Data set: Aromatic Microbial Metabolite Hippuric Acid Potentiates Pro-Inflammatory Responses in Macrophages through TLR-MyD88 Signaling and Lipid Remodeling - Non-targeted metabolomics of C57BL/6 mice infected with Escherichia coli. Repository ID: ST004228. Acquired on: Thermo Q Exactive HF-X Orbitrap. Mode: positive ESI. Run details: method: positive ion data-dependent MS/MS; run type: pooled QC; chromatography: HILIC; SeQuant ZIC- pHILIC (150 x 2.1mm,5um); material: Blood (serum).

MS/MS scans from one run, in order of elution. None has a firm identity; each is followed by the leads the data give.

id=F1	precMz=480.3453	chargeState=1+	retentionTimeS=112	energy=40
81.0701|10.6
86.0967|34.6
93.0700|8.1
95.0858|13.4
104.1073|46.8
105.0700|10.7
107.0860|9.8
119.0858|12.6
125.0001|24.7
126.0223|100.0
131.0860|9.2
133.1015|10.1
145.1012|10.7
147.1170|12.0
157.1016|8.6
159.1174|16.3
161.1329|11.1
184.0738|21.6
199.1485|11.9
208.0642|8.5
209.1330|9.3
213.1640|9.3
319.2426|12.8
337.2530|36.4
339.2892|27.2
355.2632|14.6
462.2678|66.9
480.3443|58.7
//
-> Ion formula probably C24H51NO6P+. Estimated probability 0.69. The spectrum may be mixed.
Fragment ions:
  480.3443 precursor
  339.2892 C21H39O3+ loss of C3H12NO3P
  213.1640 C16H21+
  209.1330 C16H17+
  199.1485 C15H19+
  184.0738 C5H15NO4P+
  161.1329 C12H17+
  159.1174 C12H15+
  157.1016 C12H13+
  147.1170 C11H15+
  145.1012 C11H13+
  133.1015 C10H13+
  131.0860 C10H11+
  125.0001 C2H6O4P+
  119.0858 C9H11+
  107.0860 C8H11+
  105.0700 C8H9+
  104.1073 C5H14NO+
  95.0858 C7H11+
  93.0700 C7H9+
  86.0967 C5H12N+
  81.0701 C6H9+

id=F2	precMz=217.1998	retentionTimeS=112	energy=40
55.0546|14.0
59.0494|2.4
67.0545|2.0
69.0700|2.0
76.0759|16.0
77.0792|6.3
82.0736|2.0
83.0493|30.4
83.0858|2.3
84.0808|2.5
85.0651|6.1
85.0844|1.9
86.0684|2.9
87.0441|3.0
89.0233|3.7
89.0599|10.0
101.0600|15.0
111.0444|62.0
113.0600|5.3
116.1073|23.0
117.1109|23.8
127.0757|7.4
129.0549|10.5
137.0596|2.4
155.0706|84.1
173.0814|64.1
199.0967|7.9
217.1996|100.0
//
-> Ion formula C12H26NO2+; adduct and structure open. What was isolated is the M+1 isotope of that ion. The spectrum may be mixed.

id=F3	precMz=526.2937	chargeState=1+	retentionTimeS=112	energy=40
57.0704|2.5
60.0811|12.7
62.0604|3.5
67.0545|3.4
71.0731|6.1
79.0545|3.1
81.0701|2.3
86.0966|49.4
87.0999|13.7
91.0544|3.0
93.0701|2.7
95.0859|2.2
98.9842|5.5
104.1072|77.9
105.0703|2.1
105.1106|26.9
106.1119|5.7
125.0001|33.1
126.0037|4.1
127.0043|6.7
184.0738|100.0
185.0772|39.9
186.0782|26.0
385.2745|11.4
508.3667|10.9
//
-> Ion formula C27H45NO7P+; adduct and structure open. Class: Glycerophospholipids. This scan alone may not settle the call. Estimated probability 0.93. The spectrum may be mixed.
Fragment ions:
  385.2745 C25H37O3+ loss of C2H8NO4P
  184.0738 C5H15NO4P+
  125.0001 C2H6O4P+
  104.1072 C5H14NO+
  98.9842 H4O4P+
  86.0966 C5H12N+
  60.0811 C3H10N+

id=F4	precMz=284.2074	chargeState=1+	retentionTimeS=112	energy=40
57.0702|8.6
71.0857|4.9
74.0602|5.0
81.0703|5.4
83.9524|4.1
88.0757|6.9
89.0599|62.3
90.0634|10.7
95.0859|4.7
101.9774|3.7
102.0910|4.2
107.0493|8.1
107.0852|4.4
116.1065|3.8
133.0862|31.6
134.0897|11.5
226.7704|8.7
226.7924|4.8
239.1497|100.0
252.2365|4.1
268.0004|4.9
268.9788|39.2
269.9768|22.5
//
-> Ion C12H30NO6+, likely [M+NH4]+ of C12H26O6; structure open. This scan alone may not settle the call. Estimated probability 0.86.
Chance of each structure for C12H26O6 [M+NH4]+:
  3,6,9,12,15-Pentaoxaheptadecan-1-ol, CCOCCOCCOCCOCCOCCO, p=49%
  not listed, p=51%
Fragment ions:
  239.1497 C10H23O6+ loss of C2H7N
  133.0862 C6H13O3+ loss of C6H17NO3
  107.0852 C8H11+ loss of C4H19NO6
  107.0493 C7H7O+ loss of C5H23NO5
  95.0859 C7H11+ loss of C5H19NO6
  89.0599 C4H9O2+ loss of C8H21NO4
  81.0703 C6H9+
  71.0857 C5H11+
  57.0702 C4H9+

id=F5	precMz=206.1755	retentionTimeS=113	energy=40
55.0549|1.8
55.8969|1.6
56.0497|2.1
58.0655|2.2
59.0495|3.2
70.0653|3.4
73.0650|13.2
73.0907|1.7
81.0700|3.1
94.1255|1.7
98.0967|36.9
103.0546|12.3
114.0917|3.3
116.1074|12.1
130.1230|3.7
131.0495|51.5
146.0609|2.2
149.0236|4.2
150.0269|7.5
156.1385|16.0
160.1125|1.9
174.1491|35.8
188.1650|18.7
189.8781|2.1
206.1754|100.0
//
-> Ion formula C10H24NO3+; adduct and structure open. This ion alone may not settle the call. Estimated probability 0.95.
Fragment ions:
  206.1754 precursor
  188.1650 C10H22NO2+ loss of H2O
  174.1491 C9H20NO2+ loss of CH4O
  156.1385 C9H18NO+ loss of CH6O2
  130.1230 C7H16NO+ loss of C3H8O2
  116.1074 C6H14NO+ loss of C4H10O2
  98.0967 C6H12N+ loss of C4H12O3
  81.0700 C6H9+ loss of C4H15NO3
  73.0650 C4H9O+ loss of C6H15NO2
  70.0653 C4H8N+ loss of C6H16O3
  59.0495 C3H7O+ loss of C7H17NO2
  58.0655 C3H8N+ loss of C7H16O3
  56.0497 C3H6N+ loss of C7H18O3

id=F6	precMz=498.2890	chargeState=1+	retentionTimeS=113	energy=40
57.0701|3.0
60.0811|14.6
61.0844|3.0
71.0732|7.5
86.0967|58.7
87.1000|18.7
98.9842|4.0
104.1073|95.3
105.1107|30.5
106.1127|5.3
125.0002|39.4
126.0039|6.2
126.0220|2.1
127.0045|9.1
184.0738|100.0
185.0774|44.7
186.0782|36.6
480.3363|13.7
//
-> Fragments with one fitting formula: 104.1073 C5H14NO+, 86.0967 C5H12N+, 60.0811 C3H10N+. The spectrum may be mixed.

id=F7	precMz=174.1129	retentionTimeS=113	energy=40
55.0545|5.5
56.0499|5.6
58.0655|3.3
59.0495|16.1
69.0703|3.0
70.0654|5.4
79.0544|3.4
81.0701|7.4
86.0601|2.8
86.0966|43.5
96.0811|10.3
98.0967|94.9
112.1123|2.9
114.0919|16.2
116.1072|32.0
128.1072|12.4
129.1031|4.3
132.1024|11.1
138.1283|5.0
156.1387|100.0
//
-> Ion C8H16NO3+, likely [M+H]+ of C8H15NO3; structure open. Estimated probability 0.97. The spectrum may be mixed.
Chance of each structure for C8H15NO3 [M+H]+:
  N-acetyl-l-leucine, CC(=O)NC(CC(C)C)C(=O)O, p=10%
  not listed, p=90%
Fragment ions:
  132.1024 C6H14NO2+ loss of C2H2O
  128.1072 C7H14NO+ loss of CH2O2
  116.1072 C6H14NO+ loss of C2H2O2
  114.0919 C6H12NO+ loss of C2H4O2
  98.0967 C6H12N+ loss of C2H4O3
  96.0811 C6H10N+ loss of C2H6O3
  86.0966 C5H12N+ loss of C3H4O3
  81.0701 C6H9+ loss of C2H7NO3
  70.0654 C4H8N+ loss of C4H8O3
  59.0495 C3H7O+ loss of C5H9NO2
  56.0499 C3H6N+ loss of C5H10O3
  55.0545 C4H7+ loss of C4H9NO3

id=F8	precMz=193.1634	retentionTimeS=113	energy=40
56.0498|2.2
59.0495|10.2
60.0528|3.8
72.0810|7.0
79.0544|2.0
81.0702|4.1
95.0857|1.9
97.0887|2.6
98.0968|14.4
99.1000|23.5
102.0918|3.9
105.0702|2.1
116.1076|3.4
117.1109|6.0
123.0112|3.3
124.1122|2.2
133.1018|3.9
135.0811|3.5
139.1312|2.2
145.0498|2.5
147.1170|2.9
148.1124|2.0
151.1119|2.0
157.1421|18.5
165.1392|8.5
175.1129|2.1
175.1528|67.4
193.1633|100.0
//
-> Ion formula C9H22NO3+; adduct and structure open. What was isolated is the M+1 isotope of that ion.

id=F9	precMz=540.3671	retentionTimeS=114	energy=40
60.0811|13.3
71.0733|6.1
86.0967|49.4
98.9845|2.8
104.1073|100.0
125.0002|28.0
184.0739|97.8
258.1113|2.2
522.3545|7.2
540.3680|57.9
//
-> Ion C26H55NO8P+, likely [M+H]+ of C26H54NO8P; structure open. Class: Glycerophospholipids. Estimated probability 0.95.
Fragment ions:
  540.3680 precursor
  184.0739 C5H15NO4P+
  125.0002 C2H6O4P+
  104.1073 C5H14NO+
  86.0967 C5H12N+
  60.0811 C3H10N+

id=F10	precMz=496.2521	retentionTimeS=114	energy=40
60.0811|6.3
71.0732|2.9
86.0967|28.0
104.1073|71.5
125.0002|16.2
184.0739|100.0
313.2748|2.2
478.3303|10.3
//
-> Candidate ion formulas, none certain: C23H39NNaO9+ 0.31. Fragments with one fitting formula: 104.1073 C5H14NO+, 86.0967 C5H12N+, 60.0811 C3H10N+. The spectrum may be mixed.

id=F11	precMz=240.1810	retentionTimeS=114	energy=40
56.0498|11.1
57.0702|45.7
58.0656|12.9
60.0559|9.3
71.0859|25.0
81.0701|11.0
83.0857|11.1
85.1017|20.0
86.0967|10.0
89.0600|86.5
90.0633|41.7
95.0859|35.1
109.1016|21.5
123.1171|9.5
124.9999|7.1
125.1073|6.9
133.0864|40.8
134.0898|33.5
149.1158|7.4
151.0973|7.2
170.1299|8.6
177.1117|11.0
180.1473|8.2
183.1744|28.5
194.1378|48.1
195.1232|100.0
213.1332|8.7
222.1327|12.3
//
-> Ion formula probably C10H26NO5+. This spectrum alone may not be enough to confirm it. Estimated probability 0.82. The spectrum may be mixed.
Chance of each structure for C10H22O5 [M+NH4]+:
  3,6,9,12-Tetraoxatetradecan-1-ol, CCOCCOCCOCCOCCO, p=36%
  not listed, p=64%
Fragment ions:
  195.1232 C8H19O5+ loss of C2H7N
  177.1117 C8H17O4+ loss of C2H9NO
  151.0973 C6H15O4+ loss of C4H11NO
  123.1171 C9H15+ loss of CH11NO5
  109.1016 C8H13+ loss of C2H13NO5
  95.0859 C7H11+ loss of C3H15NO5
  89.0600 C4H9O2+ loss of C6H17NO3
  85.1017 C6H13+ loss of C4H13NO5
  83.0857 C6H11+ loss of C4H15NO5
  81.0701 C6H9+ loss of C4H17NO5
  71.0859 C5H11+ loss of C5H15NO5
  57.0702 C4H9+ loss of C6H17NO5

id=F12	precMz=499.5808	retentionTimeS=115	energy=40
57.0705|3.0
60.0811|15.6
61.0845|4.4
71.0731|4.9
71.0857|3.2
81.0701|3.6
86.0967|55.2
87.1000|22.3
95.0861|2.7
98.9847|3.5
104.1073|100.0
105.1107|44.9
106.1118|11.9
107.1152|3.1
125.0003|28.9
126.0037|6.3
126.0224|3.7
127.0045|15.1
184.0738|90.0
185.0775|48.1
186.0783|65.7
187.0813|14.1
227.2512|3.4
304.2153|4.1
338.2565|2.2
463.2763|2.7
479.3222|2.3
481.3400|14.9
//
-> Fragments with one fitting formula: 104.1073 C5H14NO+, 86.0967 C5H12N+, 60.0811 C3H10N+. The spectrum may be mixed.

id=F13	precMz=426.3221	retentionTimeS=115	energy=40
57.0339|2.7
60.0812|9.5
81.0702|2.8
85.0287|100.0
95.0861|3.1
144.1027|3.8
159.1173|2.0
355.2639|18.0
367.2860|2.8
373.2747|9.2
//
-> Ion formula probably C24H44NO5+. Estimated probability 0.62. The spectrum may be mixed.
Fragment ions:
  373.2747 C24H37O3+ loss of 2 H2O + NH3
  355.2639 C24H35O2+ loss of H9NO3
  85.0287 C4H5O2+
  60.0812 C3H10N+

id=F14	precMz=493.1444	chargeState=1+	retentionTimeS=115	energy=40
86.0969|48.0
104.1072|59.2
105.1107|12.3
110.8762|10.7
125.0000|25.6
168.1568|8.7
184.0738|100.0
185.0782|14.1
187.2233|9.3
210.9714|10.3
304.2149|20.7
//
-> Fragments with one fitting formula: 104.1072 C5H14NO+, 86.0969 C5H12N+. The spectrum may be mixed.

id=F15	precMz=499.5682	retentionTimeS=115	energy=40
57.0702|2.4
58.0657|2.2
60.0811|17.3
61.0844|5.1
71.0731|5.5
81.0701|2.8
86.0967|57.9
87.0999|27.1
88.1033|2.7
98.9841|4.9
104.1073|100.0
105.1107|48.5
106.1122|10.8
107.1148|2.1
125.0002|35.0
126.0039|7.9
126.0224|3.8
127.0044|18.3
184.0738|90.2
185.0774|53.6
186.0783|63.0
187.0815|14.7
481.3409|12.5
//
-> Fragments with one fitting formula: 104.1073 C5H14NO+, 86.0967 C5H12N+, 60.0811 C3H10N+. The spectrum may be mixed.

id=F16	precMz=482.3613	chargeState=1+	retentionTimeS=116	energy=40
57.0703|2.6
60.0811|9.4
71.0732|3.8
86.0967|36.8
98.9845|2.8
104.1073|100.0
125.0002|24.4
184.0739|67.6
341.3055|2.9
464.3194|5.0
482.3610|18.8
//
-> Ion C24H53NO6P+, likely [M+H]+ of C24H52NO6P; structure open. Class: Glycerophospholipids. Estimated probability 0.95. The spectrum may be mixed.
Fragment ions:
  482.3610 precursor
  184.0739 C5H15NO4P+
  125.0002 C2H6O4P+
  104.1073 C5H14NO+
  86.0967 C5H12N+
  60.0811 C3H10N+

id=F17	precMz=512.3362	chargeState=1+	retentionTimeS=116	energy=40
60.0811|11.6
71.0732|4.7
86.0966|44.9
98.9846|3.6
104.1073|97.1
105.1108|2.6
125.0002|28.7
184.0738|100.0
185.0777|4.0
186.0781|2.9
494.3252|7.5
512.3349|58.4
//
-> A weak lead: LPC 16:0;O, C24H50NO8P, [M+H]+. Estimated probability 0.99.
Fragment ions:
  512.3349 precursor
  494.3252 C24H49NO7P+ loss of H2O
  184.0738 C5H15NO4P+
  125.0002 C2H6O4P+
  104.1073 C5H14NO+
  86.0966 C5H12N+
  60.0811 C3H10N+

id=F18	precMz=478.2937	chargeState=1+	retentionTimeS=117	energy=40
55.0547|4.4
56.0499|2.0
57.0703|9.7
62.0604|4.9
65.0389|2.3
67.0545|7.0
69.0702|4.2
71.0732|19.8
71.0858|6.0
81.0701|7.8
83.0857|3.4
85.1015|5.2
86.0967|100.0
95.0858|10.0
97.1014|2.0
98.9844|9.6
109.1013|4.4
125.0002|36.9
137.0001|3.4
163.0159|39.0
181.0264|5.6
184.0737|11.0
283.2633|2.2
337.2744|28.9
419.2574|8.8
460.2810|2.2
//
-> Ion formula probably C23H45NO7P+. Class: Glycerophospholipids. Estimated probability 0.77.
Fragment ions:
  419.2574 C21H40O6P+ loss of C2H5NO
  337.2744 C21H37O3+ loss of C2H8NO4P
  184.0737 C5H15NO4P+
  181.0264 C5H10O5P+
  163.0159 C5H8O4P+
  125.0002 C2H6O4P+
  109.1013 C8H13+
  98.9844 H4O4P+
  95.0858 C7H11+
  86.0967 C5H12N+
  85.1015 C6H13+
  81.0701 C6H9+
  71.0858 C5H11+
  69.0702 C5H9+
  67.0545 C5H7+
  62.0604 C2H8NO+
  57.0703 C4H9+
  55.0547 C4H7+

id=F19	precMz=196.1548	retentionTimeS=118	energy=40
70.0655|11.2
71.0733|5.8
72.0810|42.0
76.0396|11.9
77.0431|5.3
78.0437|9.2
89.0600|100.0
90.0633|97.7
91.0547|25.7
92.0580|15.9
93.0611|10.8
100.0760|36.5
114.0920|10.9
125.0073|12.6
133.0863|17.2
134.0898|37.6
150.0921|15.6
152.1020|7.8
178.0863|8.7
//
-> Ion formula probably C8H22NO4+. This spectrum alone may not be enough to confirm it. Estimated probability 0.76.
Fragment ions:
  133.0863 C6H13O3+ loss of C2H9NO
  91.0547 C7H7+ loss of CH15NO4
  89.0600 C4H9O2+ loss of C4H13NO2
